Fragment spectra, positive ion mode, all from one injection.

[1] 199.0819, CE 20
43.018 35 C2H3O+ (C5H8N4O2 lost)
43.031 43
56.050 37 C3H6N+ (C4H5N3O3 lost)
58.066 27
69.031 33
70.065 26 C4H8N+ (C3H3N3O3 lost)
71.049 16 C4H7O+ (C3H4N4O2 lost)
81.070 35
124.052 25
157.072 100 C5H9N4O2+ (C2H2O lost)
157.095 21
159.091 22
174.102 31
181.071 71 C7H9N4O2+ (H2O lost)
Interpretation: Tentative composition C7H11N4O3+. (p = 0.89). Observed at 114 s.
Chance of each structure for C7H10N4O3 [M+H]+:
- 5-Acetylamino-6-amino-3-methyluracil, CC(=O)Nc1c(N)[nH]c(=O)n(C)c1=O (44%)
- 6-amino-5[N-methylformylamino]-1-methyluracil, CC(=O)Nc1c(O)nc(=O)n(C)c1N (8%)
- 6-Amino-5-formamido-1,3-dimethyluracil, Cn1c(N)c(NC=O)c(=O)n(C)c1=O (3%)
- other (45%)

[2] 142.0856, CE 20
41.026 10
42.033 42 C2H4N+ (C5H8O2 lost)
59.075 13
68.050 100 C4H6N+ (C3H6O2 lost)
80.050 14
84.081 29 C5H10N+ (C2H2O2 lost)
96.078 12
98.094 19
142.087 14 C7H12NO2+ (precursor)
Interpretation: Ion C7H12NO2+, likely [M+H]+ of C7H11NO2; structure open. (p = 0.82). Observed at 110 s.

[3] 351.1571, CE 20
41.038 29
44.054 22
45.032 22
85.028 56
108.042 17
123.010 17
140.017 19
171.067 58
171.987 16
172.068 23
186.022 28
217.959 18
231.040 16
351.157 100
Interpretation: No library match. Formula: undetermined. Low-mass fragments fit 85.028 C4H5O2+, 41.038 C3H5+. The spectrum may be mixed. Observed at 113 s.

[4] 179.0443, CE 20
43.028 18
43.039 27
44.036 25
53.039 100 C4H5+ (C4H2N2O3 lost)
55.029 53 C2H3N2+ (C6H4O3 lost)
56.050 26
58.030 34
63.023 23 C5H3+ (C3H4N2O3 lost)
80.050 42 C5H6N+ (C3HNO3 lost)
81.052 29
108.044 46 C6H6NO+ (C2HNO2 lost)
124.051 25
151.050 33 C7H7N2O2+ (CO lost)
168.046 19
Interpretation: Tentative composition C8H7N2O3+. (p = 0.58). Observed at 114 s.
Chance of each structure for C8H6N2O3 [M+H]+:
- 5-(2-furanylmethylidene)imidazolidine-2,4-dione, O=C1NC(=O)C(=Cc2ccco2)N1 (17%)
- 3-oxo-1,2-dihydroindazole-5-carboxylic acid, O=C(O)c1ccc2[nH][nH]c(=O)c2c1 (4%)
- other (79%)

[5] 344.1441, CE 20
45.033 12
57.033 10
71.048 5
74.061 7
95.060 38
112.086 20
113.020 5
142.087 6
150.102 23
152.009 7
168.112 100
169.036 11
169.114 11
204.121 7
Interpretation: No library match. Ranked ion formulas (unconfirmed): C14H22N3O7+ (77% of fragment height). Mass differences fit C6H8O6 to 168.112. Low-mass fragments fit 168.112 C8H14N3O+, 150.102 C8H12N3+, 112.086 C5H10N3+, 95.060 C5H7N2+, 57.033 C3H5O+, 45.033 C2H5O+. Observed at 114 s.

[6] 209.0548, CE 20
43.019 36
44.049 23
54.035 28
55.017 35 C3H3O+ (C6H6N2O3 lost)
82.029 93 C4H4NO+ (C5H5NO3 lost)
96.043 17
105.033 22 C7H5O+ (C2H4N2O3 lost)
125.034 79 C5H5N2O2+ (C4H4O2 lost)
139.050 31 C6H7N2O2+ (C3H2O2 lost)
148.038 51 C8H6NO2+ (CH3NO2 lost)
163.050 63 C8H7N2O2+ (CH2O2 lost)
167.045 54 C7H7N2O3+ (C2H2O lost)
191.045 100 C9H7N2O3+ (H2O lost)
209.056 39 C9H9N2O4+ (precursor)
Interpretation: Tentative composition C9H9N2O4+. (p = 0.52). Observed at 115 s.

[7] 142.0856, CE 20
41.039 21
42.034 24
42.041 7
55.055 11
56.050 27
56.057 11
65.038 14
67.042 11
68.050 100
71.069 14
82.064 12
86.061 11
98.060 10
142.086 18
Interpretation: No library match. Formula: undetermined. Mass differences fit C2H4O2 to 82.064. Low-mass fragments fit 98.060 C5H8NO+, 82.064 C5H8N+, 56.050 C3H6N+, 42.034 C2H4N+. Observed at 110 s.

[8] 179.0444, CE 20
42.034 26 C2H4N+ (C6H3NO3 lost)
43.029 8
53.038 100 C4H5+ (C4H2N2O3 lost)
56.050 9
59.055 8
65.040 13
67.054 8 C5H7+ (C3N2O3 lost)
69.044 17
80.050 37
108.045 36
110.058 10
136.085 7
138.069 8
179.045 9 C8H7N2O3+ (precursor)
Interpretation: Tentative composition C8H7N2O3+. A better scan would help confirm this. (p = 0.76). Observed at 110 s.

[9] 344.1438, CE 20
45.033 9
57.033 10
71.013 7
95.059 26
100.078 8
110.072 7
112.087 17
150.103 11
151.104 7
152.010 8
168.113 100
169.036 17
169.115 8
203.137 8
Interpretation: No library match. Ranked ion formulas (unconfirmed): C14H22N3O7+ (65% of fragment height). Mass differences fit C6H8O6 to 168.113. Low-mass fragments fit 168.113 C8H14N3O+, 112.087 C5H10N3+, 71.013 C3H3O2+, 57.033 C3H5O+, 45.033 C2H5O+. Observed at 111 s.

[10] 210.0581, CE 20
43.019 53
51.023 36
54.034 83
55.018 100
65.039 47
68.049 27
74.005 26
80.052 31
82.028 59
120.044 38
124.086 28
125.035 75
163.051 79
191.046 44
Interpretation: Composition C9H9N2O4+; not identified further. What was isolated is the M+1 isotope of that ion. (p = 0.94). Observed at 112 s.

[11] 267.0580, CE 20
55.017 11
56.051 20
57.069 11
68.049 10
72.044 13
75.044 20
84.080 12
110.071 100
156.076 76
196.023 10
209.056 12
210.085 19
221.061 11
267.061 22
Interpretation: Composition C9H12N2NaO6+; not identified further. Another ion of the same compound would help confirm this. Observed at 114 s.

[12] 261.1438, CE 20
44.049 63 C2H6N+
56.050 65 C3H6N+
57.034 40 C3H5O+
58.065 100 C3H8N+
60.046 61
67.054 56 C5H7+ (C6H14N2O5 lost)
70.028 65 C3H4NO+ (C8H17NO4 lost)
70.065 78 C4H8N+ (C7H13NO5 lost)
84.081 93 C5H10N+ (C6H11NO5 lost)
116.069 47
130.087 65 C6H12NO2+ (C5H9NO3 lost)
154.086 40 C8H12NO2+ (C3H9NO3 lost)
156.102 84 C8H14NO2+ (C3H7NO3 lost)
215.139 75
Interpretation: Tentative composition C11H21N2O5+. (p = 0.54). Observed at 110 s.

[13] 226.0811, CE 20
42.034 34 C2H4N+ (C7H8N2O4 lost)
51.022 27 C4H3+ (C5H9N3O4 lost)
57.033 34 C3H5O+ (C6H7N3O3 lost)
60.055 23
68.051 37
69.008 23 C2HN2O+ (C7H11NO3 lost)
69.034 25 C4H5O+ (C5H7N3O3 lost)
84.045 26
86.095 42
97.076 23 C5H9N2+ (C4H3NO4 lost)
112.050 83 C4H6N3O+ (C5H6O3 lost)
125.034 25 C5H5N2O2+ (C4H7NO2 lost)
142.085 100 C7H12NO2+ (C2N2O2 lost)
163.053 38
Interpretation: Tentative composition C9H12N3O4+. (p = 0.54). Observed at 114 s.

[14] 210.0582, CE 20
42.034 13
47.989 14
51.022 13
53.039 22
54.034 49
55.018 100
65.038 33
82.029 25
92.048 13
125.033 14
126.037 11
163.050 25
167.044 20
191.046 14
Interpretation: Tentative composition C9H9N2O4+. What was isolated is the M+1 isotope of that ion. (p = 0.87). Observed at 111 s.

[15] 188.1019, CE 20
41.038 35 C3H5+ (C4H9N3O3 lost)
43.018 30 C2H3O+ (C5H11N3O2 lost)
43.028 17
52.018 17 C3H2N+ (C4H12N2O3 lost)
53.038 17 C4H5+ (C3H9N3O3 lost)
55.054 25 C4H7+ (C3H7N3O3 lost)
56.049 14 C3H6N+ (C4H8N2O3 lost)
57.069 33 C4H9+ (C3H5N3O3 lost)
60.081 19 C3H10N+ (C4H4N2O3 lost)
67.054 100 C5H7+ (C2H7N3O3 lost)
70.067 20
83.068 21
84.044 41 C4H6NO+ (C3H8N2O2 lost)
84.081 73 C5H10N+ (C2H4N2O3 lost)
Interpretation: Ion C7H14N3O3+, likely [M+H]+ of C7H13N3O3; structure open. A better scan would help confirm this. (p = 0.88). Observed at 114 s.
Chance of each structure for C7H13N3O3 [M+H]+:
- 6-(diaminomethylideneamino)-2-oxohexanoic acid, NC(N)=NCCCCC(=O)C(=O)O (20%)
- 5-guanidino-3-methyl-2-oxopentanoic acid, CC(CCNC(=N)N)C(=O)C(=O)O (12%)
- other (68%)

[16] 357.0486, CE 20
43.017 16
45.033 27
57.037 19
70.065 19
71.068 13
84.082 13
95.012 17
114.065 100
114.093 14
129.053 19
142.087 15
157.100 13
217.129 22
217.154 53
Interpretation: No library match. Formula: undetermined. Low-mass fragments fit 95.012 C5H3O2+, 70.065 C4H8N+, 45.033 C2H5O+. Commonly read as 70.065 (proline immonium), though other structures fit. Observed at 113 s.

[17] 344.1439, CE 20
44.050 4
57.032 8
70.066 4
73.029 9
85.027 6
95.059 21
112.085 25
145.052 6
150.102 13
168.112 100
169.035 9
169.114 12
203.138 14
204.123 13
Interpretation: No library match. Ranked ion formulas (unconfirmed): C14H22N3O7+ (62% of fragment height). Mass differences fit C6H8O6 to 168.112. Low-mass fragments fit 168.112 C8H14N3O+, 73.029 C3H5O2+. Observed at 114 s.

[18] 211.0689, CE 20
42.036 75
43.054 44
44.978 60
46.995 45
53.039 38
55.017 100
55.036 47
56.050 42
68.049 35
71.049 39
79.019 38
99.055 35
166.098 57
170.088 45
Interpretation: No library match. Formula: undetermined. Low-mass fragments fit 99.055 C4H7N2O+, 71.049 C4H7O+, 68.049 C4H6N+, 56.050 C3H6N+, 55.017 C3H3O+, 43.054 C3H7+. Observed at 109 s.

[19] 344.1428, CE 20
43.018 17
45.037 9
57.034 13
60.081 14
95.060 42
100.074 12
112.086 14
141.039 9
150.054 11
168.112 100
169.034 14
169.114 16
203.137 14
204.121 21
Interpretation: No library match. Formula: undetermined. Mass differences fit C6H8O6 to 168.112. Low-mass fragments fit 168.112 C8H14N3O+, 95.060 C5H7N2+, 60.081 C3H10N+, 57.034 C3H5O+, 43.018 C2H3O+. Observed at 110 s.

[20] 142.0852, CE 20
41.039 14 C3H5+ (C4H7NO2 lost)
43.020 12
44.978 7
55.054 14 C4H7+ (C3H5NO2 lost)
56.049 5 C3H6N+ (C4H6O2 lost)
58.066 17 C3H8N+ (C4H4O2 lost)
67.053 19
68.050 100 C4H6N+ (C3H6O2 lost)
70.065 8 C4H8N+ (C3H4O2 lost)
126.091 7
142.088 4
Interpretation: Ion C7H12NO2+, likely [M+H]+ of C7H11NO2; structure open. Class: Carboxylic acids and derivatives. (p = 0.74). Observed at 109 s.

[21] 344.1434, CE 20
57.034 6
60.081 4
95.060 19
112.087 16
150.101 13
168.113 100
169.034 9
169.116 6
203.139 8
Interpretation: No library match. Ranked ion formulas (unconfirmed): C14H22N3O7+ (83% of fragment height). Top candidate: [M+H]+ of C14H21N3O7. Assuming C14H22N3O7+: peaks explained: 203.139 C9H19N2O3+, 169.034 C4H9O7+, 168.113 C8H14N3O+, 150.101 C8H12N3+, 112.087 C5H10N3+, 95.060 C5H7N2+, 60.081 C3H10N+, 57.034 C3H5O+. Mass differences fit C6H8O6 to 168.113. Observed at 113 s.

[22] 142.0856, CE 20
41.038 6 C3H5+ (C4H7NO2 lost)
43.029 8
44.048 5 C2H6N+ (C5H6O2 lost)
53.039 7 C4H5+ (C3H7NO2 lost)
54.034 8 C3H4N+ (C4H8O2 lost)
55.053 7 C4H7+ (C3H5NO2 lost)
56.049 40 C3H6N+ (C4H6O2 lost)
58.065 5 C3H8N+ (C4H4O2 lost)
67.053 8 C5H7+ (C2H5NO2 lost)
68.050 100 C4H6N+ (C3H6O2 lost)
69.045 7
96.080 7 C6H10N+ (CH2O2 lost)
142.085 10 C7H12NO2+ (precursor)
Interpretation: Ion C7H12NO2+, likely [M+H]+ of C7H11NO2; structure open. Class: Carboxylic acids and derivatives. (p = 0.76). Observed at 112 s.

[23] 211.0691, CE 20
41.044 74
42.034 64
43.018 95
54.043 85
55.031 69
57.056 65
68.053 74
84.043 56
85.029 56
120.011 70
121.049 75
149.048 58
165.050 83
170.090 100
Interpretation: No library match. Formula: undetermined. Low-mass fragments fit 43.018 C2H3O+, 42.034 C2H4N+. Observed at 111 s.

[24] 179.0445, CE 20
41.027 18
41.039 20
42.033 37 C2H4N+ (C6H3NO3 lost)
43.017 24
44.013 41 CH2NO+ (C7H5NO2 lost)
53.039 81 C4H5+ (C4H2N2O3 lost)
56.048 41
65.038 51 C5H5+ (C3H2N2O3 lost)
80.049 100 C5H6N+ (C3HNO3 lost)
108.045 30 C6H6NO+ (C2HNO2 lost)
136.039 29 C7H6NO2+ (HNCO lost)
138.065 20
168.042 34
179.043 21 C8H7N2O3+ (precursor)
Interpretation: Tentative composition C8H7N2O3+. (p = 0.55). Observed at 111 s.

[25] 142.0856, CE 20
41.038 6 C3H5+ (C4H7NO2 lost)
42.034 22 C2H4N+ (C5H8O2 lost)
54.036 8
55.054 6 C4H7+ (C3H5NO2 lost)
68.049 100 C4H6N+ (C3H6O2 lost)
69.055 15
70.065 11 C4H8N+ (C3H4O2 lost)
142.086 7 C7H12NO2+ (precursor)
Interpretation: Ion C7H12NO2+, likely [M+H]+ of C7H11NO2; structure open. Class: Carboxylic acids and derivatives. (p = 0.90). Observed at 113 s.

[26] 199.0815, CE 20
43.018 37 C2H3O+ (C5H8N4O2 lost)
55.017 29 C3H3O+ (C4H8N4O2 lost)
58.065 79 C3H8N+ (C4H3N3O3 lost)
59.068 38
60.082 47
69.058 32
84.045 26
94.063 35
126.029 32 C4H4N3O2+ (C3H7NO lost)
138.066 75 C6H8N3O+ (CH3NO2 lost)
142.085 32
158.082 26
181.072 100 C7H9N4O2+ (H2O lost)
182.074 31
Interpretation: Tentative composition C7H11N4O3+. A better scan would help confirm this. (p = 0.88). Observed at 114 s.
Chance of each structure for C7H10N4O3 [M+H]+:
- 5-Acetylamino-6-amino-3-methyluracil, CC(=O)Nc1c(N)[nH]c(=O)n(C)c1=O (35%)
- 6-amino-5[N-methylformylamino]-1-methyluracil, CC(=O)Nc1c(O)nc(=O)n(C)c1N (7%)
- 6-Amino-5-formamido-1,3-dimethyluracil, Cn1c(N)c(NC=O)c(=O)n(C)c1=O (3%)
- other (55%)

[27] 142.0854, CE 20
41.038 6 C3H5+ (C4H7NO2 lost)
42.034 17 C2H4N+ (C5H8O2 lost)
43.029 18
44.049 10 C2H6N+ (C5H6O2 lost)
55.055 9
56.049 46 C3H6N+ (C4H6O2 lost)
66.042 5
67.054 8 C5H7+ (C2H5NO2 lost)
68.050 100 C4H6N+ (C3H6O2 lost)
142.084 8 C7H12NO2+ (precursor)
Interpretation: Ion C7H12NO2+, likely [M+H]+ of C7H11NO2; structure open. Class: Carboxylic acids and derivatives. (p = 0.76). Observed at 112 s.

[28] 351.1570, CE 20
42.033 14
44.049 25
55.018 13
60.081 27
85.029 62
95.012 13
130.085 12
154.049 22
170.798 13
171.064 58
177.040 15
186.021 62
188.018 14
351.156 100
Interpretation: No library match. Formula: undetermined. Low-mass fragments fit 130.085 C6H12NO2+, 95.012 C5H3O2+, 85.029 C4H5O2+, 60.081 C3H10N+, 55.018 C3H3O+, 44.049 C2H6N+. Commonly read as 85.029 (the acylcarnitine marker), though other structures fit. The spectrum may be mixed. Observed at 115 s.

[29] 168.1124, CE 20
41.039 20 C3H5+ (C5H9N3O lost)
43.017 45
54.034 52 C3H4N+ (C5H10N2O lost)
55.054 58 C4H7+ (C4H7N3O lost)
56.050 38 C3H6N+ (C5H8N2O lost)
65.038 20 C5H5+ (C3H9N3O lost)
68.049 67 C4H6N+ (C4H8N2O lost)
69.047 27
79.055 62
84.044 49 C4H6NO+ (C4H8N2 lost)
109.075 100 C6H9N2+ (C2H5NO lost)
121.076 27 C7H9N2+ (CH5NO lost)
126.053 23
168.113 28 C8H14N3O+ (precursor)
Interpretation: Tentative composition C8H14N3O+. (p = 0.81). Observed at 111 s.
Chance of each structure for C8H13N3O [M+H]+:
- N-[2-(1-methylimidazol-4-yl)ethyl]acetamide, CC(=O)NCCc1cn(C)cn1 (11%)
- N-[2-(5-methyl-1H-imidazol-4-yl)ethyl]acetamide, CC(=O)NCCc1nc[nH]c1C (6%)
- other (83%)

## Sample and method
Source: Homo sapiens
MS platform: Bruker TIMS tof MS
Sample metadata: extract: FASP residue (concentrate); material: urine; chromatography: Reversed phase; Bruker Intensity Solo 1.8 C18-2 (2.1 × 100 mm 1.8 μm 90 Å)
Dataset: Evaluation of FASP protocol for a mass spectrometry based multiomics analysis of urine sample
